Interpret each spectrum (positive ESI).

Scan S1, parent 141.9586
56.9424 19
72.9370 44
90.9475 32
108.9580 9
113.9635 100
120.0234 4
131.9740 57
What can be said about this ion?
Likely inorganic or metal-containing ion. RT = 0.2 min

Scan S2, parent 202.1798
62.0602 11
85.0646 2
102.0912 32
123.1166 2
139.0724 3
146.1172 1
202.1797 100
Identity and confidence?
Likely 4-Hydroxy-1-(2-hydroxyethyl)-2,2,6,6-tetramethylpiperidine, CC1(C)CC(O)CC(C)(C)N1CCO (C11H23NO2, [M+H]+). Class: Piperidines. RT = 0.3 min.
Chance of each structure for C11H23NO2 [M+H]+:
- 4-Hydroxy-1-(2-hydroxyethyl)-2,2,6,6-tetramethylpiperidine, CC1(C)CC(O)CC(C)(C)N1CCO: 78%
- 1-(2-hydroxyethyl)-2,2,5,6-tetramethylpiperidin-4-ol, CC1C(O)CC(C)(C)N(CCO)C1C: 4%
- 1-(2-hydroxyethyl)-2,2,5,5-tetramethylpiperidin-4-ol, CC1(C)CN(CCO)C(C)(C)CC1O: 4%
- other: 14%
Fragment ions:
- 202.1797 C11H24NO2+ precursor
- 146.1172 C7H16NO2+ (loss of C4H8)
- 123.1166 C9H15+ (loss of C2H9NO2)
- 102.0912 C5H12NO+
- 85.0646 C5H9O+
- 62.0602 C2H8NO+

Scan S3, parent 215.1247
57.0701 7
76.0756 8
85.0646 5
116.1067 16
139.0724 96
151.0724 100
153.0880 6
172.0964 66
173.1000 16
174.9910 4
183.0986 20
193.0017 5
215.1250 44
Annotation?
Tentatively 2-N,4-N-bis(methoxymethyl)-1,3,5-triazine-2,4,6-triamine, COCNc1nc(N)nc(NCOC)n1 (C7H14N6O2, [M+H]+). Class: Triazines. RT = 0.3 min.
Chance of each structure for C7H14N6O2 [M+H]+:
- 2-N,4-N-bis(methoxymethyl)-1,3,5-triazine-2,4,6-triamine, COCNc1nc(N)nc(NCOC)n1: 66%
- 2-N,2-N-bis(methoxymethyl)-1,3,5-triazine-2,4,6-triamine, COCN(COC)c1nc(N)nc(N)n1: 10%
- other: 24%
Fragment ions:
- 215.1250 C7H15N6O2+ precursor
- 183.0986 C6H11N6O+ (loss of CH4O)
- 76.0756 C3H10NO+

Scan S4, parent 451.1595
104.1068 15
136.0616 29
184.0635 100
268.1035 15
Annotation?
Low-mass fragments fit 136.0616 C5H6N5+, 104.1068 C5H14NO+. Often a marker: 136.0616 (protonated adenine), 104.1068 (choline); isomers are possible. Formula: undetermined. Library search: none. RT = 0.3 min

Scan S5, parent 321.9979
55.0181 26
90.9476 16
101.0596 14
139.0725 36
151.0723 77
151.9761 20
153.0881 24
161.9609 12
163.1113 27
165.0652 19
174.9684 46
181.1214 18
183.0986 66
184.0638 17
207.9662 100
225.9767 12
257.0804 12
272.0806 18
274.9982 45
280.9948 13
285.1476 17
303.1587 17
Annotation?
Low-mass fragments fit 101.0596 C5H9O2+, 55.0181 C3H3O+. Formula: undetermined. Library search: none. RT = 0.3 min

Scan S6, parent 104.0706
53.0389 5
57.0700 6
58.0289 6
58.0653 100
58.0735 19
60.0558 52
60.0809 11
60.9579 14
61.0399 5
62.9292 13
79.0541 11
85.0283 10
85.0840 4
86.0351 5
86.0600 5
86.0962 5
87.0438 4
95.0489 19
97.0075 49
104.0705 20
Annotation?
Likely formula C4H9NO2 ([M+H]+, ion C4H10NO2+). RT = 0.2 min

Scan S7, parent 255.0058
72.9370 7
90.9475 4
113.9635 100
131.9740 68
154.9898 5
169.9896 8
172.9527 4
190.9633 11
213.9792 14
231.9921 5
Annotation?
Reads as iron adduct ion (FeC8H11N2O4+). RT = 0.4 min

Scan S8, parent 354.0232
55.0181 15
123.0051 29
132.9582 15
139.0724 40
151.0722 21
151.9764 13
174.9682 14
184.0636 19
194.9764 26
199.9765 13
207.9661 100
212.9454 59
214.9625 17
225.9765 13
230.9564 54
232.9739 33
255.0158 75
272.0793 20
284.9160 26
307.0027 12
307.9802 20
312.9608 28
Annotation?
Likely inorganic or metal-containing ion. RT = 0.3 min

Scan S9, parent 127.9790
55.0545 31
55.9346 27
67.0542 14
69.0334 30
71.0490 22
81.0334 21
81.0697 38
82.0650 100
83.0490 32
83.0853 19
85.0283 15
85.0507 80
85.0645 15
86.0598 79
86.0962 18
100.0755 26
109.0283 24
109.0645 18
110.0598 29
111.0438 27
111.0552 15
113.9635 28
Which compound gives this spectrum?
Formula: undetermined. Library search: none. RT = 0.3 min

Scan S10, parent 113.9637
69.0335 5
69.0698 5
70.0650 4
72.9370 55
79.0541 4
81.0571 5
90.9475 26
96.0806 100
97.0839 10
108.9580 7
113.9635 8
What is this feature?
Reads as iron adduct ion (FeC2H4NO+). This scan alone may not settle the call. RT = 0.2 min

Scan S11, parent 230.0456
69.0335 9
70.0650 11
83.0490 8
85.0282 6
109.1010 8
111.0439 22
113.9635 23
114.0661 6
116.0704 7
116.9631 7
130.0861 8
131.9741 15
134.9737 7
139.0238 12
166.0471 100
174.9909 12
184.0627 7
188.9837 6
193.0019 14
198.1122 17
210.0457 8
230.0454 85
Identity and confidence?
Likely formula C7H13NO4S ([M+Na]+, ion C7H13NNaO4S+). Class: Carboxylic acids and derivatives. This scan alone may not settle the call. RT = 0.3 min.
Chance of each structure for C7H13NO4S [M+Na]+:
- N-Acetylmethionine sulfoxide, CC(=O)NC(CCS(C)=O)C(=O)O: 26%
- other: 74%
Fragment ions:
- 230.0454 C7H13NNaO4S+ precursor
- 166.0471 C6H9NNaO3+ (loss of CH4OS)
- 134.9737 C3H3O4S+ (loss of C4H10NNa)
- 131.9741 C3H2NO3S+ (loss of C4H11NaO)
- 130.0861 C6H12NO2+ (loss of CHNaO2S)
- 116.9631 C3HO3S+
- 116.0704 C5H10NO2+
- 113.9635 C3NO2S+
- 111.0439 C6H7O2+
- 85.0282 C4H5O2+
- 83.0490 C5H7O+
- 70.0650 C4H8N+
- 69.0335 C4H5O+

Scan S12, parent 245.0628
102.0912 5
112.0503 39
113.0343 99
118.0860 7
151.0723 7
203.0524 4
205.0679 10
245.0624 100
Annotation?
Low-mass fragments fit 113.0343 C4H5N2O2+, 112.0503 C4H6N3O+. Formula: undetermined. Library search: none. RT = 0.3 min

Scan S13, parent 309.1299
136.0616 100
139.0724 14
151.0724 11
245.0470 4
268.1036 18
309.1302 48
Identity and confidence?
[M+H]+ of C12H16N6O4; a weak lead is NECA, CCNC(=O)C1OC(n2cnc3c(N)ncnc32)C(O)C1O or something close to it. RT = 0.3 min.
Chance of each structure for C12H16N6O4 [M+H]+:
- NECA, CCNC(=O)C1OC(n2cnc3c(N)ncnc32)C(O)C1O: 35%
- other: 65%
Fragment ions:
- 309.1302 C12H17N6O4+ precursor
- 268.1036 C10H14N5O4+ (loss of C2H3N)
- 136.0616 C5H6N5+

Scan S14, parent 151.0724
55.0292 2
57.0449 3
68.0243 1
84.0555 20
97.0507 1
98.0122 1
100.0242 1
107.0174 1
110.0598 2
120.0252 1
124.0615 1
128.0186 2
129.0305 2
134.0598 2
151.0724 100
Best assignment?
Low-mass fragments fit 110.0598 C6H8NO+, 97.0507 C3H5N4+, 84.0555 C3H6N3+, 68.0243 C2H2N3+, 57.0449 C2H5N2+. Formula: undetermined. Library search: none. RT = 0.3 min

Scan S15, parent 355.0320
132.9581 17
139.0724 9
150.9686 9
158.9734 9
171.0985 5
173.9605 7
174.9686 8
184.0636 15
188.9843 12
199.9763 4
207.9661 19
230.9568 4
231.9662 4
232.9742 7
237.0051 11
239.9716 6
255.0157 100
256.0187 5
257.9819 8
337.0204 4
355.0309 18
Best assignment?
Likely inorganic or metal-containing ion. RT = 0.3 min

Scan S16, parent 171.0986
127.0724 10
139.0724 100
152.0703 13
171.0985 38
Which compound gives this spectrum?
Likely 2-N-(methoxymethyl)-1,3,5-triazine-2,4,6-triamine, COCNc1nc(N)nc(N)n1 (C5H10N6O, [M+H]+). RT = 0.3 min.
Chance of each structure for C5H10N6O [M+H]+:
- 2-N-(methoxymethyl)-1,3,5-triazine-2,4,6-triamine, COCNc1nc(N)nc(N)n1: 73%
- other: 27%

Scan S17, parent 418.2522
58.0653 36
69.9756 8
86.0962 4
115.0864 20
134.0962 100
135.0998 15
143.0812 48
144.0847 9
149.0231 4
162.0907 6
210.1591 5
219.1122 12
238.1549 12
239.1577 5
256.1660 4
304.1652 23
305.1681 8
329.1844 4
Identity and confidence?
Low-mass fragments fit 143.0812 C6H11N2O2+, 134.0962 C9H12N+, 115.0864 C5H11N2O+, 58.0653 C3H8N+. Formula: undetermined. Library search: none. RT = 0.2 min

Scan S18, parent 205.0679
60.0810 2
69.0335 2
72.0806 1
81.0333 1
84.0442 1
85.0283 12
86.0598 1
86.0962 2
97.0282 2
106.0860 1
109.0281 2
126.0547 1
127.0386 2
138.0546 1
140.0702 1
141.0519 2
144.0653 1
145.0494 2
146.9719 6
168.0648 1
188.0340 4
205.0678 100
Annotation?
Losses from the precursor: CH2O2 + H2O to 141.0519. Low-mass fragments fit 140.0702 C7H10NO2+, 138.0546 C7H8NO2+, 126.0547 C6H8NO2+, 86.0598 C4H8NO+, 84.0442 C4H6NO+, 81.0333 C5H5O+, 69.0335 C4H5O+. Formula: undetermined. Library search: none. RT = 0.3 min

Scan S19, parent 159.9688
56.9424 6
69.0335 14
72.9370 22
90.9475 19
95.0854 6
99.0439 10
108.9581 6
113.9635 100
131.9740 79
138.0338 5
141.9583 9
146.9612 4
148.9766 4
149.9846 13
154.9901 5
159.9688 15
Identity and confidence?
Reads as iron adduct ion (FeC3H6NO3+). RT = 0.3 min

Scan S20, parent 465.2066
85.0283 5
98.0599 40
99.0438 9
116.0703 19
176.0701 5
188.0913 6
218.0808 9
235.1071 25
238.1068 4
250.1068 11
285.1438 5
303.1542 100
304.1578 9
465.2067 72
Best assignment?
[M+H]+ of C19H32N2O11; a weak lead is COC1=C(NC(CCC(N)=O)COC2OC(CO)C(O)C(O)C2O)CC(O)(CO)CC1=O or something close to it. RT = 0.3 min.
Chance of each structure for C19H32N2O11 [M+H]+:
- COC1=C(NC(CCC(N)=O)COC2OC(CO)C(O)C(O)C2O)CC(O)(CO)CC1=O: 26%
- COC1=C(NC(CCC(N)=O)COC2C(CO)OC(O)C(O)C2O)CC(O)(CO)CC1=O: 13%
- other: 61%
Fragment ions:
- 465.2067 C19H33N2O11+ precursor
- 303.1542 C13H23N2O6+
- 285.1438 C13H21N2O5+
- 250.1068 C13H16NO4+
- 238.1068 C12H16NO4+
- 235.1071 C12H15N2O3+
- 218.0808 C12H12NO3+
- 188.0913 C8H14NO4+
- 176.0701 C10H10NO2+
- 116.0703 C5H10NO2+
- 99.0438 C5H7O2+
- 98.0599 C5H8NO+
- 85.0283 C4H5O2+

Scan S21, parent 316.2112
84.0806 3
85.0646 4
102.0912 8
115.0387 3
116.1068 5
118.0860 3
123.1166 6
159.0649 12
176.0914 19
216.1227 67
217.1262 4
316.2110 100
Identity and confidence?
Tentatively COC(=O)CCC(=O)OCCN1C(C)(C)CC(O)CC1(C)C (C16H29NO5, [M+H]+). RT = 0.3 min.
Chance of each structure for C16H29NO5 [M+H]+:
- COC(=O)CCC(=O)OCCN1C(C)(C)CC(O)CC1(C)C: 65%
- C=C(CC(=O)OC)OOCCN1C(C)(C)CC(O)CC1(C)C: 6%
- COC(=O)CCC(=O)OCCN1C(C)(C)CCC(O)C1(C)C: 3%
- other: 26%
Fragment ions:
- 316.2110 C16H30NO5+ precursor
- 216.1227 C10H18NO4+
- 176.0914 C7H14NO4+
- 159.0649 C7H11O4+
- 123.1166 C9H15+
- 118.0860 C5H12NO2+
- 116.1068 C6H14NO+
- 115.0387 C5H7O3+
- 102.0912 C5H12NO+
- 85.0646 C5H9O+
- 84.0806 C5H10N+

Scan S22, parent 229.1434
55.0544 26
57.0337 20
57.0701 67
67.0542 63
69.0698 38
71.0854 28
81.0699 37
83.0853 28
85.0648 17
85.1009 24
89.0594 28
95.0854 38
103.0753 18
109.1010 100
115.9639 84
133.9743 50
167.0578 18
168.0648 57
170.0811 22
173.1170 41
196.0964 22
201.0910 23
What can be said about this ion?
Losses from the precursor: C6H10O4 to 83.0853. Low-mass fragments fit 173.1170 C9H17O3+, 170.0811 C8H12NO3+, 109.1010 C8H13+, 103.0753 C5H11O2+, 95.0854 C7H11+, 89.0594 C4H9O2+, 85.1009 C6H13+, 85.0648 C5H9O+, 83.0853 C6H11+, 81.0699 C6H9+, 71.0854 C5H11+, 69.0698 C5H9+, 67.0542 C5H7+, 57.0701 C4H9+, 57.0337 C3H5O+, 55.0544 C4H7+. Often a marker: 89.0594 (polyethylene glycol unit); isomers are possible. Formula: undetermined. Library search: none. RT = 0.2 min

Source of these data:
Source: Alternaria
Acquired on: Q Exactive
Sample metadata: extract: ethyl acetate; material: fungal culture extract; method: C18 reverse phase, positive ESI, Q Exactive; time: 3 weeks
Dataset: Chemical and Genetic Fungal Diversity
